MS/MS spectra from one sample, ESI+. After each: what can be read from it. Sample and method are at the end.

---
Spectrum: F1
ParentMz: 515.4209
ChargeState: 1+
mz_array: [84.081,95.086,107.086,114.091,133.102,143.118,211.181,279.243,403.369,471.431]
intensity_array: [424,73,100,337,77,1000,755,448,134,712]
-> Ion C32H55N2O3+, likely [M+H]+ of C32H54N2O3; structure open. Estimated probability 0.85. Retention 9.9 min.
Peak formulas, by exact mass: 84.081 C5H10N+ | 95.086 C7H11+ | 107.086 C8H11+ | 114.091 C6H12NO+ | 133.102 C10H13+ | 143.118 C7H15N2O+ | 211.181 C12H23N2O+ | 279.243 C17H31N2O+ | 403.369 C26H47N2O+ loss of C6H8O2 | 471.431 C31H55N2O+ loss of CO2

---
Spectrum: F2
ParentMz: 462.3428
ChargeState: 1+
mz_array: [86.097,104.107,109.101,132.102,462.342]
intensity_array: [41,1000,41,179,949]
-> [M+H]+ of C24H47NO7; a weak lead is LDGCC 14:0, CCCCCCCCCCCCCC(=O)OCC(O)COC(OCC[N+](C)(C)C)C(=O)[O-] or something close to it. Estimated probability 0.65. Retention 9.9 min.
Peak formulas, by exact mass: 86.097 C5H12N+ | 104.107 C5H14NO+ | 109.101 C8H13+ | 132.102 C6H14NO2+ | 462.342 C24H48NO7+ precursor
Structure candidates for C24H47NO7 [M+H]+, most likely first: LDGCC 14:0, CCCCCCCCCCCCCC(=O)OCC(O)COC(OCC[N+](C)(C)C)C(=O)[O-], p=0.44 | none of these, p=0.56

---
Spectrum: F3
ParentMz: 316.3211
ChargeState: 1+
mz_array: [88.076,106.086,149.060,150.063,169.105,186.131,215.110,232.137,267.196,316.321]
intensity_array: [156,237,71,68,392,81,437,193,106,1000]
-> The ion is C19H42NO2+. Retention 9.9 min.

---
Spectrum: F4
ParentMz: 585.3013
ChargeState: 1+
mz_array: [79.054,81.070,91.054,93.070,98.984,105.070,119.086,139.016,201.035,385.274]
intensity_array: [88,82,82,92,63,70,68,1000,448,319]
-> By mass alone: 119.086 C9H11+, 105.070 C8H9+, 93.070 C7H9+, 91.054 C7H7+, 81.070 C6H9+, 79.054 C6H7+. No formula scored well. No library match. Retention 10.0 min.

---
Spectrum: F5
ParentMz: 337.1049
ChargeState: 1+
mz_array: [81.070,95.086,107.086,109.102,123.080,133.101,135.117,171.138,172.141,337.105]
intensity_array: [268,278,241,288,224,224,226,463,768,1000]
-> Best ion formula, uncertain: C18H18NaO5+. A better scan would help confirm this. Estimated probability 0.72. Retention 10.0 min.
Peak formulas, by exact mass: 81.070 C6H9+ | 95.086 C7H11+ | 107.086 C8H11+ | 109.102 C8H13+ | 123.080 C8H11O+ | 133.101 C10H13+ | 135.117 C10H15+ | 337.105 C18H18NaO5+ precursor

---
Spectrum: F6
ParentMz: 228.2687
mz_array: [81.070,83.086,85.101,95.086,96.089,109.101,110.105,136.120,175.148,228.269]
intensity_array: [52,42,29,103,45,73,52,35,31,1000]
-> The ion is C15H34N+. Retention 10.0 min.

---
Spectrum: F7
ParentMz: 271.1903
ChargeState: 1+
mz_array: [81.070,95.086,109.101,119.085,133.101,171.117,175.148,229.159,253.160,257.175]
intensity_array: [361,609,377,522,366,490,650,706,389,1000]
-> Ion C15H27O4+, likely [M+H]+ of C15H26O4; structure open. Estimated probability 0.87. Retention 10.0 min.
Peak formulas, by exact mass: 81.070 C6H9+ loss of C9H18O4 | 95.086 C7H11+ loss of C8H16O4 | 109.101 C8H13+ loss of C7H14O4 | 119.085 C9H11+ loss of C6H16O4 | 133.101 C10H13+ loss of C5H14O4 | 171.117 C13H15+ loss of C2H12O4 | 175.148 C13H19+ loss of C2H8O4 | 257.175 C14H25O4+ loss of CH2

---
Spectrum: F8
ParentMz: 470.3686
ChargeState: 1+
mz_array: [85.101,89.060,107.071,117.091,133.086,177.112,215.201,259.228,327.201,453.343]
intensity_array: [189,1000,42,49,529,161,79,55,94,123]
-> [M+NH4]+ of C23H48O8; best candidate, uncertain: CCCCCCCCCOCCOCCOCCOCCOCCOCCOCCO. Estimated probability 0.62. Retention 10.0 min.
Peak formulas, by exact mass: 85.101 C6H13+ | 89.060 C4H9O2+ | 107.071 C4H11O3+ | 117.091 C6H13O2+ | 133.086 C6H13O3+ | 177.112 C8H17O4+ | 215.201 C13H27O2+ | 327.201 C14H31O8+ loss of C9H21N | 453.343 C23H49O8+ loss of NH3
Structure candidates for C23H48O8 [M+NH4]+, most likely first: CCCCCCCCCOCCOCCOCCOCCOCCOCCOCCO, p=0.62 | none of these, p=0.38

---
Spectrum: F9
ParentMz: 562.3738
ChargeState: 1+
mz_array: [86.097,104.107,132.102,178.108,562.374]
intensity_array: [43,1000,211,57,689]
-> [M+H]+ of C32H51NO7; a weak lead is LDGCC 22:6, CCC=CCC=CCC=CCC=CCC=CCC=CCCC(=O)OCC(O)COC(OCC[N+](C)(C)C)C(=O)[O-] or something close to it. Likely class: Glycerolipids. Estimated probability 0.66. Retention 10.1 min.
Peak formulas, by exact mass: 86.097 C5H12N+ | 104.107 C5H14NO+ | 132.102 C6H14NO2+ | 178.108 C7H16NO4+ | 562.374 C32H52NO7+ precursor
Structure candidates for C32H51NO7 [M+H]+, most likely first: LDGCC 22:6, CCC=CCC=CCC=CCC=CCC=CCC=CCCC(=O)OCC(O)COC(OCC[N+](C)(C)C)C(=O)[O-], p=0.66 | CCC=CCC=CCC=CCC=CCC=CCC=CCCC(=O)OC(CO)COC(OCC[N+](C)(C)C)C(=O)[O-] (in silico), p=0.03 | none of these, p=0.31

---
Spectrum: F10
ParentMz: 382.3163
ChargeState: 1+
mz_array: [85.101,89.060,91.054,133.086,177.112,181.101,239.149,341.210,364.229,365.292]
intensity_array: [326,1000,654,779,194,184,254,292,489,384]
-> Best ion formula, uncertain: C19H44NO6+. Estimated probability 0.82. Retention 10.1 min.
Peak formulas, by exact mass: 85.101 C6H13+ | 89.060 C4H9O2+ | 91.054 C7H7+ | 133.086 C6H13O3+ | 177.112 C8H17O4+ | 239.149 C10H23O6+ loss of C9H21N
Structure candidates for C19H40O6 [M+NH4]+, most likely first: 3,6,9,12,15-Pentaoxatetracosan-1-ol, CCCCCCCCCOCCOCCOCCOCCOCCO, p=0.20 | none of these, p=0.80

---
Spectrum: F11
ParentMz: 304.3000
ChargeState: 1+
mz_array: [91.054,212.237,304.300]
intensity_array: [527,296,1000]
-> Benzododecinium, CCCCCCCCCCCC[N+](C)(C)Cc1ccccc1 or a close isomer (C21H38N, [M]+). Estimated probability 0.97. Retention 10.1 min.
Peak formulas, by exact mass: 91.054 C7H7+ | 212.237 C14H30N+ loss of C7H8 | 304.300 C21H38N+ precursor
Structure candidates for C21H38N [M]+, most likely first: Benzododecinium, CCCCCCCCCCCC[N+](C)(C)Cc1ccccc1, p=0.97 | none of these, p=0.03

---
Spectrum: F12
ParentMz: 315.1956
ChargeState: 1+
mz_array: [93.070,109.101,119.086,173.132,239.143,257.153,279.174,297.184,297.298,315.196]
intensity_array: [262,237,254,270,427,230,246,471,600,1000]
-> The ion is C20H27O3+. Estimated probability 1.00. Retention 10.1 min.
Peak formulas, by exact mass: 93.070 C7H9+ | 109.101 C8H13+ | 119.086 C9H11+ loss of C11H16O3 | 173.132 C13H17+ loss of C7H10O3 | 239.143 C17H19O+ loss of C3H8O2 | 257.153 C17H21O2+ loss of C3H6O | 279.174 C20H23O+ loss of 2 H2O | 297.184 C20H25O2+ loss of H2O | 315.196 C20H27O3+ precursor

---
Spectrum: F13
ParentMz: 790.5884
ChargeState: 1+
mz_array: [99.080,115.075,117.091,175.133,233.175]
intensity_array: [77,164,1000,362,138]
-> Likely CC(O)COC(C)COC(C)COC(C)COC(C)COC(C)COC(C)COC(C)COC(C)COC(C)COC(C)COC(C)COC(C)CO (C39H80O14, [M+NH4]+). Likely class: Organooxygen compounds. Estimated probability 0.76. Retention 10.1 min.
Peak formulas, by exact mass: 99.080 C6H11O+ | 115.075 C6H11O2+ | 117.091 C6H13O2+ | 175.133 C9H19O3+ | 233.175 C12H25O4+
Structure candidates for C39H80O14 [M+NH4]+, most likely first: CC(O)COC(C)COC(C)COC(C)COC(C)COC(C)COC(C)COC(C)COC(C)COC(C)COC(C)COC(C)COC(C)CO, p=0.76 | none of these, p=0.24

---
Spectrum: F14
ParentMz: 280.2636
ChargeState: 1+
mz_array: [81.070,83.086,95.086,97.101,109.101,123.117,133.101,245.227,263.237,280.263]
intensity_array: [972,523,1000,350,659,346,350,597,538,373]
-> Likely the lipid FA 18:2 amide (C18H33NO, [M+H]+). Estimated probability 0.78. Retention 10.2 min.
Peak formulas, by exact mass: 81.070 C6H9+ loss of C12H25NO | 83.086 C6H11+ loss of C12H23NO | 95.086 C7H11+ loss of C11H23NO | 97.101 C7H13+ loss of C11H21NO | 109.101 C8H13+ loss of C10H21NO | 123.117 C9H15+ loss of C9H19NO | 133.101 C10H13+ loss of C8H21NO | 245.227 C18H29+ loss of H2O + NH3 | 263.237 C18H31O+ loss of NH3 | 280.263 C18H34NO+ precursor

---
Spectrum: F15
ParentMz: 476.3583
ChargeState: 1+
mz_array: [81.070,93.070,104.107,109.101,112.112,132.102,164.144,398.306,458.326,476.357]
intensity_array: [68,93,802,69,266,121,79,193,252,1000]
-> Best ion formula, uncertain: C25H50NO7+. A better scan would help confirm this. Estimated probability 0.69. Retention 10.2 min.
Peak formulas, by exact mass: 81.070 C6H9+ | 93.070 C7H9+ | 104.107 C5H14NO+ | 109.101 C8H13+ | 112.112 C7H14N+ | 132.102 C6H14NO2+ | 164.144 C11H18N+ | 476.357 C25H50NO7+ precursor
Structure candidates for C25H49NO7 [M+H]+, most likely first: CCCCCCCCCCCCCCC(=O)OCC(O)COC(OCC[N+](C)(C)C)C(=O)[O-], p=0.17 | none of these, p=0.83

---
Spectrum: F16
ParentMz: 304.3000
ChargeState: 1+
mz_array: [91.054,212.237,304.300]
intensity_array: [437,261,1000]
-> Benzododecinium, CCCCCCCCCCCC[N+](C)(C)Cc1ccccc1 or a close isomer (C21H38N, [M]+). Estimated probability 0.97. Retention 10.2 min.
Peak formulas, by exact mass: 91.054 C7H7+ | 212.237 C14H30N+ loss of C7H8 | 304.300 C21H38N+ precursor
Structure candidates for C21H38N [M]+, most likely first: Benzododecinium, CCCCCCCCCCCC[N+](C)(C)Cc1ccccc1, p=0.97 | none of these, p=0.03

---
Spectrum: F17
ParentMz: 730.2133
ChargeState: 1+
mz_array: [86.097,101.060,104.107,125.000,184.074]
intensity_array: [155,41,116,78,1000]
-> By mass alone: 104.107 C5H14NO+, 86.097 C5H12N+. No formula scored well. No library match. Retention 10.2 min.

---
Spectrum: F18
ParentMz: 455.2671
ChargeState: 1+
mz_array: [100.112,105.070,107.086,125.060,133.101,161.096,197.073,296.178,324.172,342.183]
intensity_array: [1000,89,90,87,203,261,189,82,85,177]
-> By mass alone: 133.101 C10H13+, 125.060 C7H9O2+, 107.086 C8H11+, 105.070 C8H9+, 100.112 C6H14N+. No formula scored well. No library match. Retention 10.2 min.

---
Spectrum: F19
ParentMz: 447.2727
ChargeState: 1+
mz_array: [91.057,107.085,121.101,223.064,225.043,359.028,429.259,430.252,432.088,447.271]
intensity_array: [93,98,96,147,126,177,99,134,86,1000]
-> Reads as siloxane background ion. Estimated probability 0.95. Retention 10.3 min.

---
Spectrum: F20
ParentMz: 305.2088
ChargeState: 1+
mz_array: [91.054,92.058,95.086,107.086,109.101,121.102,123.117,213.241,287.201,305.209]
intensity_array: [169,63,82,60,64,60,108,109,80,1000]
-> By mass alone: 123.117 C9H15+, 121.102 C9H13+, 109.101 C8H13+, 107.086 C8H11+, 95.086 C7H11+, 91.054 C7H7+. Often a marker: 91.054 (benzyl or tropylium); isomers are possible. No formula scored well. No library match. Retention 10.3 min.

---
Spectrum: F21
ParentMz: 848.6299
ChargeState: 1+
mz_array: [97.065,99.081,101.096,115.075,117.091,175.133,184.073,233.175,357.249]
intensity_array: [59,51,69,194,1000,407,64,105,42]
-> Likely CC(O)COC(C)COC(C)COC(C)COC(C)COC(C)COC(C)COC(C)COC(C)COC(C)COC(C)COC(C)COC(C)COC(C)CO (C42H86O15, [M+NH4]+). Likely class: Organooxygen compounds. Estimated probability 0.77. Retention 10.3 min.
Peak formulas, by exact mass: 97.065 C6H9O+ | 99.081 C6H11O+ | 101.096 C6H13O+ | 115.075 C6H11O2+ | 117.091 C6H13O2+ | 175.133 C9H19O3+ | 233.175 C12H25O4+
Structure candidates for C42H86O15 [M+NH4]+, most likely first: CC(O)COC(C)COC(C)COC(C)COC(C)COC(C)COC(C)COC(C)COC(C)COC(C)COC(C)COC(C)COC(C)COC(C)CO, p=0.77 | none of these, p=0.23

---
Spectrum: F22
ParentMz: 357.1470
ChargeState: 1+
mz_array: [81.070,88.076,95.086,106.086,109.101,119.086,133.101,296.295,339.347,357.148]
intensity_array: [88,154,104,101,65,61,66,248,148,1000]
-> By mass alone: 133.101 C10H13+, 119.086 C9H11+, 109.101 C8H13+, 106.086 C4H12NO2+, 95.086 C7H11+, 88.076 C4H10NO+, 81.070 C6H9+. No formula scored well. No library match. Retention 10.4 min.

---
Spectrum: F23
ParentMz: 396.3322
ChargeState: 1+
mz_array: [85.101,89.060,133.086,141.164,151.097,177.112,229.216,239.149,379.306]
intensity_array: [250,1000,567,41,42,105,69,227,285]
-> [M+NH4]+ of C20H42O6; a weak lead is 2-[2-[2-[2-(2-decoxyethoxy)ethoxy]ethoxy]ethoxy]ethanol, CCCCCCCCCCOCCOCCOCCOCCOCCO or something close to it. Estimated probability 0.51. Retention 10.4 min.
Peak formulas, by exact mass: 85.101 C6H13+ | 89.060 C4H9O2+ | 133.086 C6H13O3+ | 141.164 C10H21+ | 151.097 C6H15O4+ | 177.112 C8H17O4+ | 239.149 C10H23O6+ loss of C10H23N | 379.306 C20H43O6+ loss of NH3
Structure candidates for C20H42O6 [M+NH4]+, most likely first: 2-[2-[2-[2-(2-decoxyethoxy)ethoxy]ethoxy]ethoxy]ethanol, CCCCCCCCCCOCCOCCOCCOCCOCCO, p=0.51 | CCCCC(C)CCCCOCCOCCOCCOCCOCCO, p=0.06 | CCCCCCC(C)CCOCCOCCOCCOCCOCCO, p=0.05 | CC(C)CCCCCCCOCCOCCOCCOCCOCCO, p=0.04 | CCCCCC(C)CCCOCCOCCOCCOCCOCCO, p=0.04 | none of these, p=0.30

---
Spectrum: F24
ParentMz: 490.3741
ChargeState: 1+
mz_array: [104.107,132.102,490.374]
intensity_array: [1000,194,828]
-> [M+H]+ of C26H51NO7; probably LDGCC 16:0, CCCCCCCCCCCCCCCC(=O)OCC(O)COC(OCC[N+](C)(C)C)C(=O)[O-] or a near isomer. Estimated probability 0.84. Retention 10.4 min.
Peak formulas, by exact mass: 104.107 C5H14NO+ | 132.102 C6H14NO2+ | 490.374 C26H52NO7+ precursor
Structure candidates for C26H51NO7 [M+H]+, most likely first: LDGCC 16:0, CCCCCCCCCCCCCCCC(=O)OCC(O)COC(OCC[N+](C)(C)C)C(=O)[O-], p=0.84 | none of these, p=0.16

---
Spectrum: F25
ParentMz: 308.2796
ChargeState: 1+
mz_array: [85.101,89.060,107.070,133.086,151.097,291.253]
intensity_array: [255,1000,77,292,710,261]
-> [M+NH4]+ of C16H34O4; a weak lead is 2-[2-(2-decoxyethoxy)ethoxy]ethanol, CCCCCCCCCCOCCOCCOCCO or something close to it. Estimated probability 0.56. Retention 10.4 min.
Peak formulas, by exact mass: 85.101 C6H13+ | 107.070 C4H11O3+ | 151.097 C6H15O4+ loss of C10H23N | 291.253 C16H35O4+ loss of NH3
Structure candidates for C16H34O4 [M+NH4]+, most likely first: 2-[2-(2-decoxyethoxy)ethoxy]ethanol, CCCCCCCCCCOCCOCCOCCO, p=0.56 | 2-[2-[2-(8-methylnonoxy)ethoxy]ethoxy]ethanol, CC(C)CCCCCCCOCCOCCOCCO, p=0.11 | none of these, p=0.33

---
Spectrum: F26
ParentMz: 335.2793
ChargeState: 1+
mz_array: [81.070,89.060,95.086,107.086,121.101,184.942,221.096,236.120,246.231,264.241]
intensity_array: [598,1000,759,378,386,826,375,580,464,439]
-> [M+H]+ of C18H38O5; a weak lead is 2-[2-[2-(2-decoxyethoxy)ethoxy]ethoxy]ethanol, CCCCCCCCCCOCCOCCOCCOCCO or something close to it. Estimated probability 0.50. Retention 10.4 min.
Peak formulas, by exact mass: 81.070 C6H9+ | 95.086 C7H11+ | 107.086 C8H11+ | 121.101 C9H13+
Structure candidates for C18H38O5 [M+H]+, most likely first: 2-[2-[2-(2-decoxyethoxy)ethoxy]ethoxy]ethanol, CCCCCCCCCCOCCOCCOCCOCCO, p=0.32 | none of these, p=0.68

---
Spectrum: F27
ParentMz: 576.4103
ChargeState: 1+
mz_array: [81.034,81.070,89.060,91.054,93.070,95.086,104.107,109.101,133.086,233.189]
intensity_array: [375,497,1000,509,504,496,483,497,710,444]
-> The ion is C30H58NO9+. A better scan would help confirm this. Estimated probability 0.96. Retention 10.4 min.
Peak formulas, by exact mass: 81.034 C5H5O+ | 81.070 C6H9+ | 89.060 C4H9O2+ | 91.054 C7H7+ | 93.070 C7H9+ | 95.086 C7H11+ | 109.101 C8H13+ | 133.086 C6H13O3+ | 233.189 C16H25O+

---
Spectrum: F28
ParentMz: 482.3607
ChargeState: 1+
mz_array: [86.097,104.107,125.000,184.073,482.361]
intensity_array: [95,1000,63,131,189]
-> Likely the lipid LPC O-16:0 (C24H52NO6P, [M+H]+). Estimated probability 0.84. Retention 10.4 min.
Peak formulas, by exact mass: 86.097 C5H12N+ | 104.107 C5H14NO+ | 125.000 C2H6O4P+ | 184.073 C5H15NO4P+ | 482.361 C24H53NO6P+ precursor

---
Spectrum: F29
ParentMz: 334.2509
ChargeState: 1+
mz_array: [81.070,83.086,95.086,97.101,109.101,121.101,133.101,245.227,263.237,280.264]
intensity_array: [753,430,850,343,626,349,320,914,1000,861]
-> By mass alone: 133.101 C10H13+, 121.101 C9H13+, 109.101 C8H13+, 97.101 C7H13+, 95.086 C7H11+, 83.086 C6H11+, 81.070 C6H9+. No formula scored well. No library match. Retention 10.5 min.

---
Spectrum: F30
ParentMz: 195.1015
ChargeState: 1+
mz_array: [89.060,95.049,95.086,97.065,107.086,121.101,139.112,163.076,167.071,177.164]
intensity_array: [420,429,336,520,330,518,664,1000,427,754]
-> Ion C11H15O3+, likely [M+H]+ of C11H14O3; structure open. Estimated probability 0.83. Retention 10.5 min.
Peak formulas, by exact mass: 95.049 C6H7O+ loss of C5H8O2 | 95.086 C7H11+ loss of C4H4O3 | 97.065 C6H9O+ loss of C5H6O2 | 107.086 C8H11+ loss of C3H4O3 | 121.101 C9H13+ loss of C2H2O3 | 139.112 C9H15O+ loss of C2O2 | 163.076 C10H11O2+ loss of CH4O | 167.071 C9H11O3+ loss of C2H4

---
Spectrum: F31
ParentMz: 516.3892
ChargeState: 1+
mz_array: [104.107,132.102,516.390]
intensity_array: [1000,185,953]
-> [M+H]+ of C28H53NO7; a weak lead is LDGCC 18:1, CCCCCCCCC=CCCCCCCCC(=O)OCC(O)COC(OCC[N+](C)(C)C)C(=O)[O-] or something close to it. Estimated probability 0.63. Retention 10.5 min.
Peak formulas, by exact mass: 104.107 C5H14NO+ | 132.102 C6H14NO2+ | 516.390 C28H54NO7+ precursor
Structure candidates for C28H53NO7 [M+H]+, most likely first: LDGCC 18:1, CCCCCCCCC=CCCCCCCCC(=O)OCC(O)COC(OCC[N+](C)(C)C)C(=O)[O-], p=0.63 | none of these, p=0.37

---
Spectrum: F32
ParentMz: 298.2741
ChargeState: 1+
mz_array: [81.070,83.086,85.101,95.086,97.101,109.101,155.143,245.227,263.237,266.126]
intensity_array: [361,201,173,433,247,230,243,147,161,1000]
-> The ion is C18H36NO2+. Estimated probability 1.00. Retention 10.5 min.
Peak formulas, by exact mass: 81.070 C6H9+ | 83.086 C6H11+ | 85.101 C6H13+ | 95.086 C7H11+ | 97.101 C7H13+ | 109.101 C8H13+ loss of C10H23NO2 | 155.143 C10H19O+ loss of C8H17NO | 245.227 C18H29+ loss of 2 H2O + NH3 | 263.237 C18H31O+ loss of H2O + NH3
Structure candidates for C18H35NO2 [M+H]+, most likely first: CCCCCCCCCC(=O)CCCCCCCC(N)=O (in silico), p=0.17 | 8-(3-octyloxiran-2-yl)octanamide, CCCCCCCCC1OC1CCCCCCCC(N)=O, p=0.04 | none of these, p=0.79

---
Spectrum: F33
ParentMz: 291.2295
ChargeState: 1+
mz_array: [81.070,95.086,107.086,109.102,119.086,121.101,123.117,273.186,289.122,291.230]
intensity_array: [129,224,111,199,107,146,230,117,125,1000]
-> Ion C17H32NaO2+, likely [M+Na]+ of C17H32O2; structure open. Another ion of the same compound would help confirm this. Estimated probability 0.82. Retention 10.6 min.
Peak formulas, by exact mass: 81.070 C6H9+ | 95.086 C7H11+ loss of C10H21NaO2 | 107.086 C8H11+ loss of C9H21NaO2 | 109.102 C8H13+ loss of C9H19NaO2 | 119.086 C9H11+ loss of C8H21NaO2 | 121.101 C9H13+ loss of C8H19NaO2 | 123.117 C9H15+ loss of C8H17NaO2 | 291.230 C17H32NaO2+ precursor

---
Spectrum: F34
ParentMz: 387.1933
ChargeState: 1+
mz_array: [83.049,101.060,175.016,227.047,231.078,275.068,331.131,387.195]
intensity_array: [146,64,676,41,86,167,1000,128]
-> Neutral losses: C4H8 to 331.131. Tentative formulas, best first: C19H32O6P+ (score 0.56, explains 97%); C24H28NaO3+ (score 0.08, explains 97%). Under C19H32O6P+: assigned ions: 331.131 C15H24O6P+, 275.068 C11H16O6P+, 231.078 C10H16O4P+, 227.047 C10H12O4P+, 175.016 C6H8O4P+, 101.060 C5H9O2+, 83.049 C5H7O+. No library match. Retention 10.6 min.

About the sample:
Source given for the study: environmental samples
Instrument: Q Exactive
Extract: solid phase extraction (PPL), methanol
Setting: Surface
Method: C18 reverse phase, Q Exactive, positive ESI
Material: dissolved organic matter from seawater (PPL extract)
Latitude and longitude as deposited: 18.50 N, 108.50 W
Title: Lab ETNP 2017 and 2018
Repository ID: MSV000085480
